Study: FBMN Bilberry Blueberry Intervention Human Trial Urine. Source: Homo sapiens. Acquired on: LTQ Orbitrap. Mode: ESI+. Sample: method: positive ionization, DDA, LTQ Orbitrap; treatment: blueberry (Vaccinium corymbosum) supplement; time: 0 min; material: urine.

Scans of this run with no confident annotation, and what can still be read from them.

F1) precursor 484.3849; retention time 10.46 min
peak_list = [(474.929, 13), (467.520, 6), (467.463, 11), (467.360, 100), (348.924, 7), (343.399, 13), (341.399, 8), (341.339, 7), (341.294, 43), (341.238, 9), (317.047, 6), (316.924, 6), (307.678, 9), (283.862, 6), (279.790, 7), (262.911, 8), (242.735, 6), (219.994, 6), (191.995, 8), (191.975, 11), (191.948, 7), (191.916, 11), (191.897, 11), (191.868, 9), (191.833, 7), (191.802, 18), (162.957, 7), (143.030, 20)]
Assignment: Unknown.

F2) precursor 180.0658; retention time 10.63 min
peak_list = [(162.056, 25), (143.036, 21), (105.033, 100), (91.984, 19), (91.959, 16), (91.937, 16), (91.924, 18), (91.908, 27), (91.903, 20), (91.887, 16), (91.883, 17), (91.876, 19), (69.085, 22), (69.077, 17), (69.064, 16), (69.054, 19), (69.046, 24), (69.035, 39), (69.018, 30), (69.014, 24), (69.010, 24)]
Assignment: Tentative composition C9H10NO3+. This scan alone may not settle the call. Much of the strong signal is not assigned to this ion.

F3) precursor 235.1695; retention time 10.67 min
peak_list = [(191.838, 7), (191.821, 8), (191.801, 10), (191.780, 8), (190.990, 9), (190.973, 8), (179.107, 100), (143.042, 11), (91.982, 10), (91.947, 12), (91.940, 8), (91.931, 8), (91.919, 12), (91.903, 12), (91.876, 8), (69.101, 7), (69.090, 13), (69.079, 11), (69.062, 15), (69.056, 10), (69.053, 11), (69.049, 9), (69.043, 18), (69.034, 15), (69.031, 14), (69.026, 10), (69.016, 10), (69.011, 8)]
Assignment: Ion formula C15H23O2+; adduct and structure open. This scan alone may not settle the call. Much of the strong signal is not assigned to this ion.

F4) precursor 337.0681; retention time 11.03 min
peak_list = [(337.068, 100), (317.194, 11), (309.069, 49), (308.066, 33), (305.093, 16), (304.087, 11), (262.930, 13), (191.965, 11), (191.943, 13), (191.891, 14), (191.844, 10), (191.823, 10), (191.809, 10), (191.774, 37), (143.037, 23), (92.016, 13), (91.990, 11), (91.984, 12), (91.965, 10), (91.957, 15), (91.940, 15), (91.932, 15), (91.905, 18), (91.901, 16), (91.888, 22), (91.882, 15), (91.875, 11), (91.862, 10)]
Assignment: Tentative composition C17H14NaO6+. Much of the strong signal is not assigned to this ion.

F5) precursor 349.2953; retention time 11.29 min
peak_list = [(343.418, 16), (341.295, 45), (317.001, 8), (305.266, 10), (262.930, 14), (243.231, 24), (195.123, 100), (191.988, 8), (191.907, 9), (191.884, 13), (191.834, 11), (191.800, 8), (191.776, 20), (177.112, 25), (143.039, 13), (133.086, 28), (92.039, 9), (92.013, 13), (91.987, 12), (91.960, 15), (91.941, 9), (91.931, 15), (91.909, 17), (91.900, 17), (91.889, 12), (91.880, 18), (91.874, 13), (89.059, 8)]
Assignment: Ion formula C19H41O5+; adduct and structure open. This scan alone may not settle the call. Much of the strong signal is not assigned to this ion.

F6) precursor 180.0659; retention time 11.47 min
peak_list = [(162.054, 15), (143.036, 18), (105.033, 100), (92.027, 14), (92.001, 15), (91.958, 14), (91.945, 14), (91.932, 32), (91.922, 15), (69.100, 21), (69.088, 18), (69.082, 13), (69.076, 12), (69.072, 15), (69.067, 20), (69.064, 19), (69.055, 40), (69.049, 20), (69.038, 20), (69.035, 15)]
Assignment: [M+H]+ of C9H9NO3; a weak lead is Hippuric acid, O=C(O)CNC(=O)c1ccccc1 or something close to it. Much of the strong signal is not assigned to this ion.
